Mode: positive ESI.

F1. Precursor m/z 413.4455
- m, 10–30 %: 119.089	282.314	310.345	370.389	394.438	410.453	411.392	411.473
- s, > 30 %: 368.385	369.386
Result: No confident formula. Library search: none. Elutes at 584 s.

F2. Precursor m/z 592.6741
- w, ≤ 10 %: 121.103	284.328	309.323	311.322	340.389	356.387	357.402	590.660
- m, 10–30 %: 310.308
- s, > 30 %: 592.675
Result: Tentative composition C41H86N+. This scan alone may not settle the call. Elutes at 585 s.

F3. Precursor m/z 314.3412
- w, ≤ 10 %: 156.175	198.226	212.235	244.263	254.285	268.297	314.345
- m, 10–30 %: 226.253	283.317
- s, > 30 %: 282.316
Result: Tentative composition C20H44NO+. This scan alone may not settle the call. Elutes at 586 s.
Peak formulas, by exact mass: 226.253 C15H32N+; 254.285 C17H36N+; 282.316 C19H40N+; 314.345 precursor

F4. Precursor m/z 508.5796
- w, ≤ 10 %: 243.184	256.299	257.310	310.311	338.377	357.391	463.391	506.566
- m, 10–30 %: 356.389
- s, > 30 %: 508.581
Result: Tentative composition C35H74N+. This scan alone may not settle the call. Elutes at 590 s.

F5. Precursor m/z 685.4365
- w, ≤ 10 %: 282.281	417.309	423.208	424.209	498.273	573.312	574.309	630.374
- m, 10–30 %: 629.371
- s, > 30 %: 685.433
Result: The ion is C42H63NaO4P+. Another ion of the same compound would help confirm this. Elutes at 593 s.

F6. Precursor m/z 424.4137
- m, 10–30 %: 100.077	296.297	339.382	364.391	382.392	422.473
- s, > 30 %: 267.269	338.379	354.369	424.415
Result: Tentative composition C27H54NO2+. Elutes at 599 s.
Peak formulas, by exact mass: 100.077 C5H10NO+; 267.269 C18H35O+; 296.297 C19H38NO+; 338.379 C23H48N+; 424.415 precursor

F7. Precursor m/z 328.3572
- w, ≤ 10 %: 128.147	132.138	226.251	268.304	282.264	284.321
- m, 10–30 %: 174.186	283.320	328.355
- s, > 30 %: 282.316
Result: Likely formula C21H45NO ([M+H]+, ion C21H46NO+). This scan alone may not settle the call. Elutes at 603 s.
Peak formulas, by exact mass: 174.186 C10H24NO+; 282.316 C19H40N+; 328.355 precursor

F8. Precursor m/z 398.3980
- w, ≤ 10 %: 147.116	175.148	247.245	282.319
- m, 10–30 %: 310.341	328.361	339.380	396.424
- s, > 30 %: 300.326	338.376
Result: The ion is C25H52NO2+. This scan alone may not settle the call. Elutes at 603 s.

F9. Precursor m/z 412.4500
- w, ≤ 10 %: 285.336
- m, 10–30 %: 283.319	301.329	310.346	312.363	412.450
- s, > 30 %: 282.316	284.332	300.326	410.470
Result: Tentative composition C27H58NO+. Elutes at 605 s.
Peak formulas, by exact mass: 282.316 C19H40N+; 284.332 C19H42N+; 300.326 C19H42NO+; 310.346 C21H44N+; 312.363 C21H46N+; 412.450 precursor

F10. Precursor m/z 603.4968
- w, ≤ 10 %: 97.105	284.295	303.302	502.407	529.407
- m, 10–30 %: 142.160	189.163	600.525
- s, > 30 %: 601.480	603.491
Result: Fragments with one fitting formula: 142.160 C9H20N+. No confident formula. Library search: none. Elutes at 606 s.

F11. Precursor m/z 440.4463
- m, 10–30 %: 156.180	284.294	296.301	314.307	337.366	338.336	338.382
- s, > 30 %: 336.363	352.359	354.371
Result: Tentative composition C28H58NO2+. Elutes at 607 s.
Candidates for C28H57NO2 [M+H]+, with the chance of each: 28-aminooctacosanoic acid, NCCCCCCCCCCCCCCCCCCCCCCCCCCCC(=O)O: 0.10; not listed: 0.90
Peak formulas, by exact mass: 314.307 C19H40NO2+; 336.363 C23H46N+; 352.359 C23H46NO+

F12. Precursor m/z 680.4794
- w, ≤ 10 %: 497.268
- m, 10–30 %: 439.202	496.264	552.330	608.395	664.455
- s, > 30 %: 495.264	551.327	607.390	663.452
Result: Tentative composition C42H67NO4P+. Elutes at 616 s.
Peak formulas, by exact mass: 495.264 C30H40O4P+; 496.264 C29H39NO4P+; 551.327 C34H48O4P+; 607.390 C38H56O4P+; 663.452 C42H64O4P+

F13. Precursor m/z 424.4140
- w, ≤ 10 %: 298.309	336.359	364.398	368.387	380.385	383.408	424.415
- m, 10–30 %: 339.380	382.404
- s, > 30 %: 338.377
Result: Tentative composition C27H54NO2+. This scan alone may not settle the call. Elutes at 620 s.
Peak formulas, by exact mass: 338.377 C23H48N+; 382.404 C25H52NO+; 424.415 precursor

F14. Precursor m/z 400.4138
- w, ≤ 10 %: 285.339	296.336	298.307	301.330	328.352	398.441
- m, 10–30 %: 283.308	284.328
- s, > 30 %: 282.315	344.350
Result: Tentative composition C25H54NO2+. This scan alone may not settle the call. Elutes at 622 s.
Peak formulas, by exact mass: 282.315 C19H40N+

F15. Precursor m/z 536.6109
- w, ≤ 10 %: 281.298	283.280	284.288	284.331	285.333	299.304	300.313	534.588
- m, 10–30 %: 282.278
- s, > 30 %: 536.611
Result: Tentative composition C37H78N+. Elutes at 627 s.

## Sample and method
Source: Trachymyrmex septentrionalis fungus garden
Acquired on: maXis
Material: fungus garden
Extract: dichloromethane:methanol 2:1
Method: C18 reversed phase, ESI positive, maXis Q-TOF
Data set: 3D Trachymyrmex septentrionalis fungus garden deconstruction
